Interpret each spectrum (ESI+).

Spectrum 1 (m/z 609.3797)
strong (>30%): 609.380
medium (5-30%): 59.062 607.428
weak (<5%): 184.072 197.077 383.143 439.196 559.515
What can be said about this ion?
Tentative composition C36H54N2O4P+. This ion alone may not settle the call. Eluted at 340 s.

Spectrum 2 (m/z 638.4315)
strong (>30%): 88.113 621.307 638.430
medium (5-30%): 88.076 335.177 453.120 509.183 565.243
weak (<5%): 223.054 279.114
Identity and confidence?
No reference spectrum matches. Formula: undetermined. By mass alone: 88.113 C5H14N+, 88.076 C4H10NO+. Eluted at 341 s.

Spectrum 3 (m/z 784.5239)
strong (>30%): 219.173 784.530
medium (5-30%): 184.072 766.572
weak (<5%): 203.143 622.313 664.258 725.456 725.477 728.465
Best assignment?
Ion C48H70N3O6+, likely [M+H]+ of C48H69N3O6; structure open. (p = 0.75). Eluted at 342 s.
Structure candidates for C48H69N3O6 [M+H]+, most likely first: Irganox 3114, CC(C)(C)c1cc(Cn2c(=O)n(Cc3cc(C(C)(C)C)c(O)c(C(C)(C)C)c3)c(=O)n(Cc3cc(C(C)(C)C)c(O)c(C(C)(C)C)c3)c2=O)cc(C(C)(C)C)c1O 30% | other 70%
Assigned peaks: 184.072 C7H10N3O3+ | 219.173 C15H23O+ | 784.530 C48H70N3O6+ (precursor)

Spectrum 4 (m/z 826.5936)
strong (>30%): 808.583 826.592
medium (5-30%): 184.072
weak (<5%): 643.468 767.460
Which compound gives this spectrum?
Ion C46H85NO9P+, likely [M+H]+ of C46H84NO9P; structure open. Class: Glycerophospholipids. A better scan would help confirm this. (p = 0.79). Eluted at 344 s.
Assigned peaks: 184.072 C5H15NO4P+ | 808.583 C46H83NO8P+ | 826.592 C46H85NO9P+ (precursor)

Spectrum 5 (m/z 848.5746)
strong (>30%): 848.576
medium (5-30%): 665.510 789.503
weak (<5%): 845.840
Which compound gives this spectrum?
Tentative composition C46H84NNaO9P+. (p = 0.73). Eluted at 344 s.
Assigned peaks: 789.503 C43H75NaO9P+ | 848.576 C46H84NNaO9P+ (precursor)

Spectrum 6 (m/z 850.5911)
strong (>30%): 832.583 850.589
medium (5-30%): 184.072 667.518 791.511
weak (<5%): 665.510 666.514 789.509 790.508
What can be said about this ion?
Likely the lipid PC 40:6;O (C48H84NO9P, [M+H]+). (p = 0.84). Eluted at 345 s.
Assigned peaks: 184.072 C5H15NO4P+ | 832.583 C48H83NO8P+ | 850.589 C48H85NO9P+ (precursor)

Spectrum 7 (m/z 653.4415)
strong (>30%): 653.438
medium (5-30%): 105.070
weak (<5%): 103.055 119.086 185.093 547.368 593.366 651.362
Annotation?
Tentative composition C40H61O7+. This ion alone may not settle the call. (p = 0.61). Eluted at 345 s.
Assigned peaks: 103.055 C8H7+ | 105.070 C8H9+ | 119.086 C9H11+ | 653.438 C40H61O7+ (precursor)

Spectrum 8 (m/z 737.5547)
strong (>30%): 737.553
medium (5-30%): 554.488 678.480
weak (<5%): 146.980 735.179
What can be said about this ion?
Ion C40H79N2NaO6P+, likely [M+Na]+ of C40H79N2O6P; structure open. (p = 0.96). Eluted at 346 s.
Assigned peaks: 678.480 C37H70NNaO6P+ | 737.553 C40H79N2NaO6P+ (precursor)

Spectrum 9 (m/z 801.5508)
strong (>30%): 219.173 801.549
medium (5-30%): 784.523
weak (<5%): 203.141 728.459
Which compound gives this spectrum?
Tentatively Irganox 3114, CC(C)(C)c1cc(Cn2c(=O)n(Cc3cc(C(C)(C)C)c(O)c(C(C)(C)C)c3)c(=O)n(Cc3cc(C(C)(C)C)c(O)c(C(C)(C)C)c3)c2=O)cc(C(C)(C)C)c1O (C48H69N3O6, [M+NH4]+). (p = 0.65). Eluted at 346 s.
Structure candidates for C48H69N3O6 [M+NH4]+, most likely first: Irganox 3114, CC(C)(C)c1cc(Cn2c(=O)n(Cc3cc(C(C)(C)C)c(O)c(C(C)(C)C)c3)c(=O)n(Cc3cc(C(C)(C)C)c(O)c(C(C)(C)C)c3)c2=O)cc(C(C)(C)C)c1O 65% | other 35%
Assigned peaks: 219.173 C15H23O+ | 784.523 C48H70N3O6+ | 801.549 C48H73N4O6+ (precursor)

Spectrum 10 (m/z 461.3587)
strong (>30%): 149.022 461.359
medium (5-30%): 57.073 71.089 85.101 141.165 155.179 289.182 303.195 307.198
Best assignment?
Ion C29H49O4+, likely [M+H]+ of C29H48O4; structure open. A better scan would help confirm this. (p = 0.85). Eluted at 348 s.
Structure candidates for C29H48O4 [M+H]+, most likely first: CC(C)CCCCCCCCOC(=O)c1ccccc1C(=O)OCCCCCCCC(C)C 15% | 1-O-decyl 2-O-undecyl benzene-1,2-dicarboxylate, CCCCCCCCCCCOC(=O)c1ccccc1C(=O)OCCCCCCCCCC 7% | CC(C)CCCCCCCCCCOC(=O)c1ccccc1C(=O)OCCCCCC(C)C 4% | 1-O-decyl 2-O-(9-methyldecyl) benzene-1,2-dicarboxylate, CCCCCCCCCCOC(=O)c1ccccc1C(=O)OCCCCCCCCC(C)C 4% | 2-O-(8-methylnonyl) 1-O-undecyl benzene-1,2-dicarboxylate, CCCCCCCCCCCOC(=O)c1ccccc1C(=O)OCCCCCCCC(C)C 3% | other 67%
Assigned peaks: 85.101 C6H13+ | 149.022 C8H5O3+ | 155.179 C11H23+ | 289.182 C18H25O3+ | 303.195 C19H27O3+ | 461.359 C29H49O4+ (precursor)

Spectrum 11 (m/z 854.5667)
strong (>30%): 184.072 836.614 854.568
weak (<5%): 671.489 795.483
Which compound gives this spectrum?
Tentative composition C50H81NO8P+. This ion alone may not settle the call. Eluted at 350 s.

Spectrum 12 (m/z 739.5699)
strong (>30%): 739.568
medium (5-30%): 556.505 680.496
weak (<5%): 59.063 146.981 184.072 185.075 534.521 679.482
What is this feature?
Ion C40H81N2NaO6P+, likely [M+Na]+ of C40H81N2O6P; structure open. (p = 0.86). Eluted at 351 s.
Assigned peaks: 680.496 C37H72NNaO6P+ | 739.568 C40H81N2NaO6P+ (precursor)

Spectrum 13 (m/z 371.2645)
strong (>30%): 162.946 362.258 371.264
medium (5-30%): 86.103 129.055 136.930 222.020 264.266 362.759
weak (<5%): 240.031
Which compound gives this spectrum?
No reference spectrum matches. Formula: undetermined. Eluted at 353 s.

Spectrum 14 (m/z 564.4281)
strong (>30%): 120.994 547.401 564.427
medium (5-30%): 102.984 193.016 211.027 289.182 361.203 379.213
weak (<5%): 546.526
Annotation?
Tentatively Propanoic acid, 3,3'-sulfonylbis-, didodecyl ester, CCCCCCCCCCCCOC(=O)CCS(=O)(=O)CCC(=O)OCCCCCCCCCCCC or a related isomer (C30H58O6S, [M+NH4]+). (p = 0.61). Eluted at 353 s.
Structure candidates for C30H58O6S [M+NH4]+, most likely first: Propanoic acid, 3,3'-sulfonylbis-, didodecyl ester, CCCCCCCCCCCCOC(=O)CCS(=O)(=O)CCC(=O)OCCCCCCCCCCCC 61% | other 39%
Assigned peaks: 102.984 C3H3O2S+ | 120.994 C3H5O3S+ | 193.016 C6H9O5S+ | 211.027 C6H11O6S+ | 289.182 C15H29O3S+ | 379.213 C18H35O6S+ | 547.401 C30H59O6S+ | 564.427 C30H62NO6S+ (precursor)

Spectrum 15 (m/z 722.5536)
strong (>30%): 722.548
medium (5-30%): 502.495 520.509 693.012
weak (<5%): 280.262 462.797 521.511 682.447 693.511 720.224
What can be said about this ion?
Tentative composition C40H78NNaO6P+. This ion alone may not settle the call. (p = 0.81). Eluted at 356 s.
Assigned peaks: 693.511 C39H75NaO6P+ | 722.548 C40H78NNaO6P+ (precursor)

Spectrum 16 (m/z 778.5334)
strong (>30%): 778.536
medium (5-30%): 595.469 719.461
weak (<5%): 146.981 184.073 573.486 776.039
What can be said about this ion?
Tentative composition C42H78NNaO8P+. (p = 0.51). Eluted at 367 s.
Assigned peaks: 146.981 C2H5NaO4P+ | 719.461 C39H69NaO8P+ | 778.536 C42H78NNaO8P+ (precursor)

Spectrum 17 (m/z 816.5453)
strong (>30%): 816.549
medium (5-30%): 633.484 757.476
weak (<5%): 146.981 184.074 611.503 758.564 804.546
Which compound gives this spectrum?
Ion C45H80NNaO8P+, likely [M+Na]+ of C45H80NO8P; structure open. (p = 0.87). Eluted at 368 s.
Assigned peaks: 146.981 C2H5NaO4P+ | 757.476 C42H71NaO8P+ | 816.549 C45H80NNaO8P+ (precursor)

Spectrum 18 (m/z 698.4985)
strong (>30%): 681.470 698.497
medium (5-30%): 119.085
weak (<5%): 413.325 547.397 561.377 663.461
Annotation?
Tentative composition C42H68NO7+. (p = 0.58). Eluted at 369 s.
Structure candidates for C42H64O7 [M+NH4]+, most likely first: CCCCCCCCCCCCCCCCCC(=O)OCC(O)C1OC(c2ccc(C)c(C)c2)OC2COC(c3ccc(C)c(C)c3)OC21 14% | other 86%
Assigned peaks: 119.085 C9H11+ | 547.397 C33H55O6+ | 681.470 C42H65O7+ | 698.497 C42H68NO7+ (precursor)

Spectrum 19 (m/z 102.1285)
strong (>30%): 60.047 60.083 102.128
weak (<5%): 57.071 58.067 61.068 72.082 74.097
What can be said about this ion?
Tentative composition C6H16N+. Eluted at 374 s.

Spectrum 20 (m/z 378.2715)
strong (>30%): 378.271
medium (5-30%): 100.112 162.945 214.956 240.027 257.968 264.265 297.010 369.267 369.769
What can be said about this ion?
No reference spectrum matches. Formula: undetermined. By mass alone: 100.112 C6H14N+. Eluted at 376 s.

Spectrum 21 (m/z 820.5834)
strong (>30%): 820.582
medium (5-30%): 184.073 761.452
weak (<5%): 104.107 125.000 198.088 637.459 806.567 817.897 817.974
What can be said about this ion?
Tentative composition C47H83NO8P+. (p = 0.82). Eluted at 378 s.
Assigned peaks: 184.073 C5H15NO4P+ | 198.088 C6H17NO4P+ | 806.567 C46H81NO8P+ | 820.582 C47H83NO8P+ (precursor)

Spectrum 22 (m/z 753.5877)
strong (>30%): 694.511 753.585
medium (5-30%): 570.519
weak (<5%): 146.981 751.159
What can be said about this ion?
Likely the lipid SM 36:1;O2 (C41H83N2O6P, [M+Na]+). (p = 0.90). Eluted at 399 s.
Assigned peaks: 694.511 C38H74NNaO6P+ | 753.585 C41H83N2NaO6P+ (precursor)

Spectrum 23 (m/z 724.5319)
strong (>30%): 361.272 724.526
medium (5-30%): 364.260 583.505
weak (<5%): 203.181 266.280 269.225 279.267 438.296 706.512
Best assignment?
A weak lead: PE O-36:5, C41H74NO7P, [M+H]+. (p = 0.59). Eluted at 401 s.
Assigned peaks: 203.181 C15H23+ | 269.225 C20H29+ | 361.272 C23H37O3+ | 583.505 C39H67O3+ | 706.512 C41H73NO6P+ | 724.526 C41H75NO7P+ (precursor)

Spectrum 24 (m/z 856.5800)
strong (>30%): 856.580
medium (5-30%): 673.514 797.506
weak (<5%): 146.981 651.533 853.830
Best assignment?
Ion C48H84NNaO8P+, likely [M+Na]+ of C48H84NO8P; structure open. (p = 0.88). Eluted at 413 s.
Assigned peaks: 797.506 C45H75NaO8P+ | 856.580 C48H84NNaO8P+ (precursor)

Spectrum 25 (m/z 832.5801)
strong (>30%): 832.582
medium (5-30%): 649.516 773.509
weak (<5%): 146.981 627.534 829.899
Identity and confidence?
Ion C46H84NNaO8P+, likely [M+Na]+ of C46H84NO8P; structure open. (p = 0.80). Eluted at 420 s.
Assigned peaks: 146.981 C2H5NaO4P+ | 773.509 C43H75NaO8P+ | 832.582 C46H84NNaO8P+ (precursor)

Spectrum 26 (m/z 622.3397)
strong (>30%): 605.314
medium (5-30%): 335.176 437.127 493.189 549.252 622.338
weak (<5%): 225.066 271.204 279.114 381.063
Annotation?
Likely Bis (2,4-di-tert-butylphenyl) pentaerythritol diphosphite, CC(C)(C)c1ccc(OP2OCC3(CO2)COP(Oc2ccc(C(C)(C)C)cc2C(C)(C)C)OC3)c(C(C)(C)C)c1 (C33H50O6P2, [M+NH4]+). (p = 0.71). Eluted at 439 s.
Structure candidates for C33H50O6P2 [M+NH4]+, most likely first: Bis (2,4-di-tert-butylphenyl) pentaerythritol diphosphite, CC(C)(C)c1ccc(OP2OCC3(CO2)COP(Oc2ccc(C(C)(C)C)cc2C(C)(C)C)OC3)c(C(C)(C)C)c1 71% | other 29%
Assigned peaks: 271.204 C19H27O+ | 437.127 C21H27O6P2+ | 493.189 C25H35O6P2+ | 549.252 C29H43O6P2+ | 605.314 C33H51O6P2+ | 622.338 C33H54NO6P2+ (precursor)

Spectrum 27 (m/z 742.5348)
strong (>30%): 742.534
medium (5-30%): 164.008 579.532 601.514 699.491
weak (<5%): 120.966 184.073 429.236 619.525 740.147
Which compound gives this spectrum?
Tentative composition C39H78NNaO8P+. Class: Glycerophospholipids. (p = 0.87). Eluted at 442 s.
Assigned peaks: 164.008 C2H8NNaO4P+ | 429.236 C20H39NaO6P+ | 601.514 C37H70NaO4+ | 619.525 C37H72NaO5+ | 699.491 C37H73NaO8P+ | 742.534 C39H78NNaO8P+ (precursor)

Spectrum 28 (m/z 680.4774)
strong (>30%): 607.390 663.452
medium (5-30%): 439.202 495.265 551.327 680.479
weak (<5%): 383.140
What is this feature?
Likely Tris(2,4-di-tert-butylphenyl)phosphate, CC(C)(C)c1ccc(OP(=O)(Oc2ccc(C(C)(C)C)cc2C(C)(C)C)Oc2ccc(C(C)(C)C)cc2C(C)(C)C)c(C(C)(C)C)c1 (C42H63O4P, [M+NH4]+). (p = 0.73). Eluted at 458 s.
Structure candidates for C42H63O4P [M+NH4]+, most likely first: Tris(2,4-di-tert-butylphenyl)phosphate, CC(C)(C)c1ccc(OP(=O)(Oc2ccc(C(C)(C)C)cc2C(C)(C)C)Oc2ccc(C(C)(C)C)cc2C(C)(C)C)c(C(C)(C)C)c1 73% | tris(3,5-ditert-butylphenyl) phosphate, CC(C)(C)c1cc(OP(=O)(Oc2cc(C(C)(C)C)cc(C(C)(C)C)c2)Oc2cc(C(C)(C)C)cc(C(C)(C)C)c2)cc(C(C)(C)C)c1 4% | other 23%
Assigned peaks: 439.202 C26H32O4P+ | 495.265 C30H40O4P+ | 551.327 C34H48O4P+ | 607.390 C38H56O4P+ | 663.452 C42H64O4P+ | 680.479 C42H67NO4P+ (precursor)

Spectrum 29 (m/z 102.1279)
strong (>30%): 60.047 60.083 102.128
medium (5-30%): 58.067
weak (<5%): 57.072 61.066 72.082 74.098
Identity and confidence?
Tentative composition C6H16N+. Eluted at 462 s.

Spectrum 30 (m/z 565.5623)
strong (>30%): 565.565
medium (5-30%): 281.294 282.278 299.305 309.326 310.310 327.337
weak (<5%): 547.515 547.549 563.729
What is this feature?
Likely N-[2-(hexadecanoylamino)ethyl]octadecanamide, CCCCCCCCCCCCCCCCCC(=O)NCCNC(=O)CCCCCCCCCCCCCCC or a close isomer (C36H72N2O2, [M+H]+). (p = 0.73). Eluted at 463 s.
Structure candidates for C36H72N2O2 [M+H]+, most likely first: N-[2-(hexadecanoylamino)ethyl]octadecanamide, CCCCCCCCCCCCCCCCCC(=O)NCCNC(=O)CCCCCCCCCCCCCCC 73% | other 27%
Assigned peaks: 281.294 C18H37N2+ | 282.278 C18H36NO+ | 299.305 C18H39N2O+ | 309.326 C20H41N2+ | 310.310 C20H40NO+ | 327.337 C20H43N2O+ | 547.549 C36H71N2O+ | 565.565 C36H73N2O2+ (precursor)

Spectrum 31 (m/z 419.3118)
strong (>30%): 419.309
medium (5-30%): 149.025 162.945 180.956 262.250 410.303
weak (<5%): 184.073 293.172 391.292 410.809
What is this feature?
Tentative composition C26H43O4+. A better scan would help confirm this. Eluted at 467 s.

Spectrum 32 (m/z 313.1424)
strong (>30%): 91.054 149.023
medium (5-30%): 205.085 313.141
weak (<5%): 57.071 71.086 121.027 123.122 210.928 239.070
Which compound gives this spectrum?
Likely Benzyl butyl phthalate, CCCCOC(=O)c1ccccc1C(=O)OCc1ccccc1 or a close isomer (C19H20O4, [M+H]+). (p = 0.81). Eluted at 470 s.
Structure candidates for C19H20O4 [M+H]+, most likely first: Benzyl butyl phthalate, CCCCOC(=O)c1ccccc1C(=O)OCc1ccccc1 45% | other 55%
Assigned peaks: 91.054 C7H7+ | 149.023 C8H5O3+ | 205.085 C12H13O3+ | 313.141 C19H21O4+ (precursor)

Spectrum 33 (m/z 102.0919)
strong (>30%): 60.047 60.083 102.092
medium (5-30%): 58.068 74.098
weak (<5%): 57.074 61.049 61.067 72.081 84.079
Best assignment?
Tentative composition C5H12NO+. Eluted at 472 s.

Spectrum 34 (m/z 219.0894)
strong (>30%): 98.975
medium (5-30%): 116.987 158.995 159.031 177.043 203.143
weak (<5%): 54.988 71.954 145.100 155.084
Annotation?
Likely metal adduct ion. (p = 0.71). Eluted at 472 s.

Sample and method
Sample metadata: run type: pooled QC
Project: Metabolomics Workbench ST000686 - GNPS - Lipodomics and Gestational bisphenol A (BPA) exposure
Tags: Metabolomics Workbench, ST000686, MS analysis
